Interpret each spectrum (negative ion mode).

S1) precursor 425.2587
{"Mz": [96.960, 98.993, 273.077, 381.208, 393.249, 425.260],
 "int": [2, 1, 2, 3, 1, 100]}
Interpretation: Ion formula probably C20H41O7S-. A better scan would help confirm this. Elutes at 369 s. Energy setting: 30.

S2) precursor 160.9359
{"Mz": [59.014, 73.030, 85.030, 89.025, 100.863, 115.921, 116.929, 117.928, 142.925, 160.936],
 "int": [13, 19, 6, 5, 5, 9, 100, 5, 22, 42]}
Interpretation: Reads as inorganic or metal-containing ion. Elutes at 370 s. Energy setting: 30.

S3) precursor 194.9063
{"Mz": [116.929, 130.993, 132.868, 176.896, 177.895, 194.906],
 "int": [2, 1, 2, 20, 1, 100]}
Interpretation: Reads as inorganic or metal-containing ion. Elutes at 370 s. Energy setting: 30.

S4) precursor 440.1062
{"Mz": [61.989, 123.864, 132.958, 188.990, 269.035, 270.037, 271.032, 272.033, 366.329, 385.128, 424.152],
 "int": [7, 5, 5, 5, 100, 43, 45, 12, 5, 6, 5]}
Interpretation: Candidate ion formulas, none certain: C19H23ClN3O5S-, score 0.10. Elutes at 370 s. Energy setting: 30.

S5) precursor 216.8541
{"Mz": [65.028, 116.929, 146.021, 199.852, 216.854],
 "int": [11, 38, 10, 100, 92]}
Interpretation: Reads as inorganic or metal-containing ion. Elutes at 371 s. Energy setting: 30.

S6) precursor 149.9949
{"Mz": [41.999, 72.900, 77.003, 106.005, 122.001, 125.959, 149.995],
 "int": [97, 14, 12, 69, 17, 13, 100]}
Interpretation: Ion C5N3O3-, likely [M-H]- of C5HN3O3; structure open. Elutes at 371 s. Energy setting: 30.

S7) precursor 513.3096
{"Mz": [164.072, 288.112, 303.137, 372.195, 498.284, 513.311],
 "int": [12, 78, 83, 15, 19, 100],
 "ion": ["C9H10NO2-", "C15H16N2O4-•", "C16H19N2O4-", "C20H26N3O4-", "C27H38N4O5-•", "precursor"]}
Interpretation: Ion formula probably C28H41N4O5-. Elutes at 371 s. Energy setting: 30.
Candidates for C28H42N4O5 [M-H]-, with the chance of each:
  0.20 CCOC(=O)c1ccc(NC(=O)NC(C(=O)N2CCN(C(=O)CCC3CCCC3)CC2)C(C)CC)cc1
  0.04 CCC(C)C1NC(=O)C2C(CCN2C(=O)C(C(C)CC)N(C)C)Oc2ccc(OC)c(c2)C=CNC1=O
  0.03 CCC(C)C1NC(=O)C2C(CCN2C(=O)C(CC(C)C)N(C)C)Oc2ccc(OC)c(c2)C=CNC1=O
  0.73 other

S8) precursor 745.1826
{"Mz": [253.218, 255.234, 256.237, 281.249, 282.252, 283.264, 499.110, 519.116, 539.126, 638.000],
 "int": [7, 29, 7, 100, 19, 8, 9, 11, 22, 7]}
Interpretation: Candidate ion formulas, none certain: C31H37O21-, score 0.54. If right, neutral C31H38O21, [M-H]-. Under C31H37O21-: peaks explained: 539.126 C20H27O17-, 519.116 C24H23O13-, 499.110 C21H23O14-, 253.218 C16H29O2-. Elutes at 372 s. Energy setting: 30.

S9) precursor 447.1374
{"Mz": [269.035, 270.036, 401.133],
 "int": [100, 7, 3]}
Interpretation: Candidate ion formulas, none certain: C16H23N4O11-, score 0.54; C25H20FN2O5-, score 0.41. Elutes at 372 s. Energy setting: 30.

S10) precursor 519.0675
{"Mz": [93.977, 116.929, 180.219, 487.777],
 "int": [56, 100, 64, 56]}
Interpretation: Reads as inorganic or metal-containing ion. Elutes at 372 s. Energy setting: 30.

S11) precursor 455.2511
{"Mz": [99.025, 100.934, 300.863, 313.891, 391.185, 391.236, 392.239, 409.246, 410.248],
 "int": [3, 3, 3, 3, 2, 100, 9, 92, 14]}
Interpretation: Mass differences fit CH2O2 to 409.246, CH2O2 + H2O to 391.236. Elutes at 372 s. Energy setting: 30.

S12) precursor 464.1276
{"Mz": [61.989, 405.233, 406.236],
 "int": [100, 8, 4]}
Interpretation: Candidate ion formulas, none certain: C25H23NO6P-, score 0.23; C14H26NO16-, score 0.18. Elutes at 373 s. Energy setting: 30.

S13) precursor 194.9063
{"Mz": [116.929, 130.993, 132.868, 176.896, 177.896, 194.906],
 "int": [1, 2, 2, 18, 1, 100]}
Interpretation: Reads as inorganic or metal-containing ion. Elutes at 374 s. Energy setting: 30.

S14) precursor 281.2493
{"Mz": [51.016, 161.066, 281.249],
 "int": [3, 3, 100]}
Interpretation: Ion formula C18H33O2-; adduct and structure open. A better scan would help confirm this. Elutes at 374 s. Energy setting: 30.

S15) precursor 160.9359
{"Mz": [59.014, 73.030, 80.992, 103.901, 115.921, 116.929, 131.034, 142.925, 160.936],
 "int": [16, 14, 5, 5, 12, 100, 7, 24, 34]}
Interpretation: Reads as inorganic or metal-containing ion. Elutes at 374 s. Energy setting: 30.

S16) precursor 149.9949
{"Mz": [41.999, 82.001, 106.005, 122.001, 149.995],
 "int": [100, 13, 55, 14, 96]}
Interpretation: Ion C5N3O3-, likely [M-H]- of C5HN3O3; structure open. Elutes at 376 s. Energy setting: 30.

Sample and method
Sample origin: Acinetobacter johnsonii
Acquired on: Thermo Orbitrap Exploris 120
Strain: isolate F22
Method: negative ion mode
Material: sterilized milk culture
Group: psychrophile
Treatment: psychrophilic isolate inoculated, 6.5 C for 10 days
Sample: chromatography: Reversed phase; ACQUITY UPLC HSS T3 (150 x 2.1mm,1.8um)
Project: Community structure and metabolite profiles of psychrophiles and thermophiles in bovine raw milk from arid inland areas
